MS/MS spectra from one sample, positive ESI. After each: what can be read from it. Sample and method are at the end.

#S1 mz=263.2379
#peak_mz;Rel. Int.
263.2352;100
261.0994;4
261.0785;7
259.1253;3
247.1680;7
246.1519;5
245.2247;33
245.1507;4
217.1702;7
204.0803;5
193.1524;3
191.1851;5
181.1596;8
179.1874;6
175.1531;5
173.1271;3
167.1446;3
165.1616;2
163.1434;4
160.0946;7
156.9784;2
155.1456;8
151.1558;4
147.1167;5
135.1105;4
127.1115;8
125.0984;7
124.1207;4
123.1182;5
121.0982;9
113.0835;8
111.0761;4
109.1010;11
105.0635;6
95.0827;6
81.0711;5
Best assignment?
Ion formula probably C18H31O+. Possibly formed in the source. RT 5.9 min.

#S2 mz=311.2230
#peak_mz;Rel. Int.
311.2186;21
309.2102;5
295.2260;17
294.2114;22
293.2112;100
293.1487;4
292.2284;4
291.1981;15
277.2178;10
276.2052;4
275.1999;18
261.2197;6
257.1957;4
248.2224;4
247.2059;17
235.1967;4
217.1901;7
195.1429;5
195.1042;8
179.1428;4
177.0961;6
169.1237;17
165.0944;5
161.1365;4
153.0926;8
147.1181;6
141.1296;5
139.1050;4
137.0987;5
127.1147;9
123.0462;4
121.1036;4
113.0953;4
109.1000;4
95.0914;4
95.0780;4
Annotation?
Likely formula C18H30O4 ([M+H]+, ion C18H31O4+). RT 5.9 min.
Annotated peaks: 109.1000 = C8H13+ | 147.1181 = C11H15+ | 153.0926 = C9H13O2+ | 169.1237 = C10H17O2+ | 179.1428 = C12H19O+ | 247.2059 = C17H27O+ (loss of CH2O2 + H2O) | 275.1999 = C18H27O2+ (loss of 2 H2O) | 293.2112 = C18H29O3+ (loss of H2O) | 311.2186 = precursor

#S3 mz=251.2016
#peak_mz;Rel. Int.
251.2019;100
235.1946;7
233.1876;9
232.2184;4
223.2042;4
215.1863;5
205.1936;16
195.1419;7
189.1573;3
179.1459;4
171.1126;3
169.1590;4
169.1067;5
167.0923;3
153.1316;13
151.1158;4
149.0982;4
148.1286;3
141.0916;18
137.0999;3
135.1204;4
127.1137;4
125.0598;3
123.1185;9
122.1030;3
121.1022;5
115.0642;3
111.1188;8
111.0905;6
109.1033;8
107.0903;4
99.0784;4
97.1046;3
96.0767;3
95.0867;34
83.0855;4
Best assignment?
Ion formula probably C16H27O2+. RT 5.9 min.
Candidates for C16H26O2 [M+H]+, with the chance of each: caryophyllene formate, CC12CCCC(OC=O)(C1)C1CC(C)(C)C1CC2 14% | none of these 86%
Annotated peaks: 83.0855 = C6H11+ | 95.0867 = C7H11+ | 121.1022 = C9H13+ | 123.1185 = C9H15+ | 125.0598 = C7H9O2+ | 141.0916 = C8H13O2+ | 169.1590 = C11H21O+ (loss of C5H6O) | 205.1936 = C15H25+ (loss of CH2O2) | 223.2042 = C15H27O+ (loss of CO) | 233.1876 = C16H25O+ (loss of H2O) | 251.2019 = precursor

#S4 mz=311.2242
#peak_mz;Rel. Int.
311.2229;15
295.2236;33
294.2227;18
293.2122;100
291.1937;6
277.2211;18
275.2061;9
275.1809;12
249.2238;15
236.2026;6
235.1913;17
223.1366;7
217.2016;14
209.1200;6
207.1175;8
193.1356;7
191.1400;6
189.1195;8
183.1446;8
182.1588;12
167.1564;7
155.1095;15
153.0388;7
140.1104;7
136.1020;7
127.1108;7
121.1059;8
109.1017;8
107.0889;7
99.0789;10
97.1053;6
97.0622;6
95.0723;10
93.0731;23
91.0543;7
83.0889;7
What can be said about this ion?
Ion formula C18H31O4+; adduct and structure open. A better scan would help confirm this. RT 5.9 min.

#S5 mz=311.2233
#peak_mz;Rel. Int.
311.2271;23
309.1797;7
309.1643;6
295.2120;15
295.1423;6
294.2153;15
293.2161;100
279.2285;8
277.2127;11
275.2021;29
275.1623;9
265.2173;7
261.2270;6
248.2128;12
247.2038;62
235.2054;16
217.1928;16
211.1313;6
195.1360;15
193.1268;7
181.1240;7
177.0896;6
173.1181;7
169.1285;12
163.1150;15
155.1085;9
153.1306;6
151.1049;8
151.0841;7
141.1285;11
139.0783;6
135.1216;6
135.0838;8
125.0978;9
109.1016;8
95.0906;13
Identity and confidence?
Ion formula C18H31O4+; adduct and structure open. A better scan would help confirm this. RT 5.9 min.

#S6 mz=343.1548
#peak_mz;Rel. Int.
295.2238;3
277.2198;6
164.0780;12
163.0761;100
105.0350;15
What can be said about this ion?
[M+H]+ of C20H22O5; best candidate, uncertain: Di(propylene glycol) dibenzoate, CC(COCC(C)OC(=O)c1ccccc1)OC(=O)c1ccccc1. Likely class: Benzene and substituted derivatives. RT 6.0 min.
Candidates for C20H22O5 [M+H]+, with the chance of each: Di(propylene glycol) dibenzoate, CC(COCC(C)OC(=O)c1ccccc1)OC(=O)c1ccccc1 61% | 2-(2-benzoyloxypropoxy)propyl benzoate, CC(COC(=O)c1ccccc1)OCC(C)OC(=O)c1ccccc1 11% | 3-(3-benzoyloxypropoxy)propyl benzoate, O=C(OCCCOCCCOC(=O)c1ccccc1)c1ccccc1 10% | 2-(1-benzoyloxypropan-2-yloxy)propyl benzoate, CC(COC(=O)c1ccccc1)OC(C)COC(=O)c1ccccc1 9% | none of these 9%
Annotated peaks: 105.0350 = C7H5O+ | 163.0761 = C10H11O2+

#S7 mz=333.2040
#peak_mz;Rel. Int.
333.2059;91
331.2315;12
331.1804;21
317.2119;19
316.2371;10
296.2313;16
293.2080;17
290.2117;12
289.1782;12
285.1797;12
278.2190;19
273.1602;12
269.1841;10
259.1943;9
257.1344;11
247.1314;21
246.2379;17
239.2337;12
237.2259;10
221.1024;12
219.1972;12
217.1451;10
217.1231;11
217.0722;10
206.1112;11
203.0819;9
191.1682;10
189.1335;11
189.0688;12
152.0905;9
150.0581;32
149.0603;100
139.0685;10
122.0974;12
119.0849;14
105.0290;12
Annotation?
Ion formula probably C18H30NaO4+. This ion alone may not settle the call. RT 6.0 min.

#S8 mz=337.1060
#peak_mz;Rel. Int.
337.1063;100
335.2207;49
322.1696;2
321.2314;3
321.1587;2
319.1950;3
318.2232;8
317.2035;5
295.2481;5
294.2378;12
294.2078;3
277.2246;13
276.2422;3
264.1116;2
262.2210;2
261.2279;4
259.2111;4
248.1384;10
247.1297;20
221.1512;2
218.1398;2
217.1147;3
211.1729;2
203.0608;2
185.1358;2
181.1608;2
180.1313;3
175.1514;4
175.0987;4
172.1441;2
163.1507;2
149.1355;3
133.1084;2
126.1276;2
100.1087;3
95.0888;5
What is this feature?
Ion formula probably C18H18NaO5+. This ion alone may not settle the call. RT 6.0 min.

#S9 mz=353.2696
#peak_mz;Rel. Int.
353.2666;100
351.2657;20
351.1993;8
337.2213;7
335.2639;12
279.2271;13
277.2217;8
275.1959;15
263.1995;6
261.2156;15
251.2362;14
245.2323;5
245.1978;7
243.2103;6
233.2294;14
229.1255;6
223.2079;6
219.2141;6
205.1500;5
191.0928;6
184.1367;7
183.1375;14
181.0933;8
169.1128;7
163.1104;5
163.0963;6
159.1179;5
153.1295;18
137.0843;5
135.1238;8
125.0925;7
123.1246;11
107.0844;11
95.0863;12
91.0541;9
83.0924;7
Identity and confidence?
Ion formula probably C21H37O4+. The call may need more than this one scan. RT 6.0 min.

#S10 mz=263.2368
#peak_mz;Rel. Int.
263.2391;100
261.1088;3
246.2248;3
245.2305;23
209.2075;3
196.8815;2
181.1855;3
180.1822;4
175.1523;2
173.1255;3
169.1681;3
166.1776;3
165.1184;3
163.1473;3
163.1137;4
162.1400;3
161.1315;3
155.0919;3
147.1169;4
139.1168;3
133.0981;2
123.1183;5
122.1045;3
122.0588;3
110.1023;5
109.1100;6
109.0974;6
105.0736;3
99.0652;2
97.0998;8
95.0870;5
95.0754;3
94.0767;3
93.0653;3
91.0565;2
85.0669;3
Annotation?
Ion formula C18H31O+; adduct and structure open. RT 6.1 min.

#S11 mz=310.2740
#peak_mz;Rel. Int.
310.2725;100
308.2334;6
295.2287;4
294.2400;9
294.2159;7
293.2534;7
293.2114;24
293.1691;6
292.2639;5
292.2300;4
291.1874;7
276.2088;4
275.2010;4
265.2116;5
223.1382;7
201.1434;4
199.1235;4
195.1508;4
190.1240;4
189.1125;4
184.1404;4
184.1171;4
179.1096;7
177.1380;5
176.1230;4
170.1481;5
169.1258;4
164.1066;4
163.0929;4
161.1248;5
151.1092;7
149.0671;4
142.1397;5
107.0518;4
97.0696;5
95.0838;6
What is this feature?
Ion formula probably C19H36NO2+. A better scan would help confirm this. RT 6.2 min.

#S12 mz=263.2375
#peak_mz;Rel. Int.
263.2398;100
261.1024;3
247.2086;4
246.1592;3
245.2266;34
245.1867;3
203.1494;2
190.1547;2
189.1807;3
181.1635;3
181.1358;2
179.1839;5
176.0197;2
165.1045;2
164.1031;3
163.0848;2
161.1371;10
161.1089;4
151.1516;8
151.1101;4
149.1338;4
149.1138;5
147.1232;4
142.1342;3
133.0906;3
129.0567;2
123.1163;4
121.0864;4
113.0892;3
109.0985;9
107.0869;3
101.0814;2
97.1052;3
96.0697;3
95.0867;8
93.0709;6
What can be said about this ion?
Ion formula probably C18H31O+. RT 6.2 min.
Annotated peaks: 93.0709 = C7H9+ | 95.0867 = C7H11+ | 107.0869 = C8H11+ | 123.1163 = C9H15+ | 149.1338 = C11H17+ | 151.1101 = C10H15O+ | 245.2266 = C18H29+ (loss of H2O) | 263.2398 = precursor

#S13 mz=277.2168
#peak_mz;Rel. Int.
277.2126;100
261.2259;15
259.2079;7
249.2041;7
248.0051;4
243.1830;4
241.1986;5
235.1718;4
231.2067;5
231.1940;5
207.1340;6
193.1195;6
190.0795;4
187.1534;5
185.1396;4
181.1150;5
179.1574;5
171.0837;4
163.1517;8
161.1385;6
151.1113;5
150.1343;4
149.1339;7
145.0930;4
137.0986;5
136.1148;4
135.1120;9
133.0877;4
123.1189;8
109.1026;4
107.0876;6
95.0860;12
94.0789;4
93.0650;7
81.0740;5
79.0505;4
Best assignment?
Losses from the precursor: H2O to 259.2079, 2 H2O to 241.1986, C3H6 to 235.1718. Fragments with one fitting formula: 149.1339 C11H17+, 109.1026 C8H13+, 95.0860 C7H11+. RT 6.2 min.

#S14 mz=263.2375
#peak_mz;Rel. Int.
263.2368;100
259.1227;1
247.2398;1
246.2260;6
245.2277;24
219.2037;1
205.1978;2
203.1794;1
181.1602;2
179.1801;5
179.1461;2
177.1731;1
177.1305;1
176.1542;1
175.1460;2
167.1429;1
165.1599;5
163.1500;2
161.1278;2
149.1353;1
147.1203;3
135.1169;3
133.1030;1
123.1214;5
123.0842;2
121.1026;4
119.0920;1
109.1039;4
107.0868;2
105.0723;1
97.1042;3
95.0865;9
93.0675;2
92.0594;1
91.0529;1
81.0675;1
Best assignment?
Ion formula C18H31O+; adduct and structure open. A better scan would help confirm this. RT 6.2 min.
Annotated peaks: 91.0529 = C7H7+ | 95.0865 = C7H11+ | 107.0868 = C8H11+ | 121.1026 = C9H13+ | 133.1030 = C10H13+ | 135.1169 = C10H15+ | 163.1500 = C12H19+ | 167.1429 = C11H19O+ (loss of C7H12) | 179.1801 = C13H23+ (loss of C5H8O) | 181.1602 = C12H21O+ (loss of C6H10) | 203.1794 = C15H23+ (loss of C3H8O) | 245.2277 = C18H29+ (loss of H2O) | 263.2368 = precursor

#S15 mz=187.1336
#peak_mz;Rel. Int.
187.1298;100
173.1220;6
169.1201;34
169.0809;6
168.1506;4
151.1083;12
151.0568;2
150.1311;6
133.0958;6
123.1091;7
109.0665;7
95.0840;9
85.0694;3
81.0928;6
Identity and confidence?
Not annotated. RT 6.3 min.

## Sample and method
Species: Homo sapiens
Instrument: maXis
Material: skin swab
Method: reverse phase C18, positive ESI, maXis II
Treatment: decomposition of donor body outdoors
Extract: 80% methanol
Clinical group: deceased
Dataset: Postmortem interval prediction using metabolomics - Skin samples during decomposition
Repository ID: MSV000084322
